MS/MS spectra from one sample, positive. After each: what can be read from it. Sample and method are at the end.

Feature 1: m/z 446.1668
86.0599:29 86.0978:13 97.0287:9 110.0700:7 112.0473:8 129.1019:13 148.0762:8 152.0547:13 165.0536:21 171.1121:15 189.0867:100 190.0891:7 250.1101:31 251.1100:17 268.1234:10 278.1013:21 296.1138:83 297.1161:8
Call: Small ions: 97.0287 C5H5O2+, 86.0599 C4H8NO+. No confident formula. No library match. RT = 0.9 min

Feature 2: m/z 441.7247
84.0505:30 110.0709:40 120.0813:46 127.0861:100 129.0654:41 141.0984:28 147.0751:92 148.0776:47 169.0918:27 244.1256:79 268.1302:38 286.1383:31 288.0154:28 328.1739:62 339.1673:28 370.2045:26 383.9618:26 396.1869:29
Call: Small ions: 129.0654 C5H9N2O2+, 120.0813 C8H10N+, 110.0709 C5H8N3+. No confident formula. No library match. RT = 1.2 min

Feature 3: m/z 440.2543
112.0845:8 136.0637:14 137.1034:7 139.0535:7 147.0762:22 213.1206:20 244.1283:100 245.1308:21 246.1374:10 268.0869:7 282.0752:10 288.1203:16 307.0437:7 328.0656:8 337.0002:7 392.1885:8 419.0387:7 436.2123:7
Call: Best ion formula, uncertain: C25H34N3O4+. Confidence 0.56. RT = 1.4 min.
Peak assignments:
  282.0752 = C16H12NO4+
  244.1283 = C10H18N3O4+
  147.0762 = C5H11N2O3+
  139.0535 = C11H7+
  136.0637 = C7H8N2O+•

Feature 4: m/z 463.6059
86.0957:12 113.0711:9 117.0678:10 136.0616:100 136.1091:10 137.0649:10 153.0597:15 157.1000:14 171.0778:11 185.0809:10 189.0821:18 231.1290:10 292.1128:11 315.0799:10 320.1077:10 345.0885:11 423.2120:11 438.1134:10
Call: Small ions: 113.0711 C5H9N2O+, 86.0957 C5H12N+. No confident formula. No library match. RT = 1.5 min

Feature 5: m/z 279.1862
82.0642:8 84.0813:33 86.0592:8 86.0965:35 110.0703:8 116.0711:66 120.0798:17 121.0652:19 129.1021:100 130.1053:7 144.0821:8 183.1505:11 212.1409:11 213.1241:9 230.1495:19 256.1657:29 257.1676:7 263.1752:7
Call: Small ions: 116.0711 C5H10NO2+, 86.0965 C5H12N+, 84.0813 C5H10N+, 82.0642 C5H8N+. No confident formula. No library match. RT = 2.3 min

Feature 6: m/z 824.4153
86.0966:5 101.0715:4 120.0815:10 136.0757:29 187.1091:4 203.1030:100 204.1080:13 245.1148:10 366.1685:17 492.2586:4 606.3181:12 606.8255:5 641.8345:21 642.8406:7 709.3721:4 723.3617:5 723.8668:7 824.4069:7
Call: Small ions: 120.0815 C8H10N+, 86.0966 C5H12N+. No confident formula. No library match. RT = 2.7 min

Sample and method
Sample origin: Cutibacterium acnes
Instrument: maXis
Study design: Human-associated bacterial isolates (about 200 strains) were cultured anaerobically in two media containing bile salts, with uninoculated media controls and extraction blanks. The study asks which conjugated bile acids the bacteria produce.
Sample metadata: extract: methanol; time: 72 h anaerobic incubation; strain: Propionibacterium acnes HL027PA1; material: bacterial culture; medium: fecal culture medium with bile salts; method: polar C18 reverse phase, positive ESI, maXis Q-ToF
Study: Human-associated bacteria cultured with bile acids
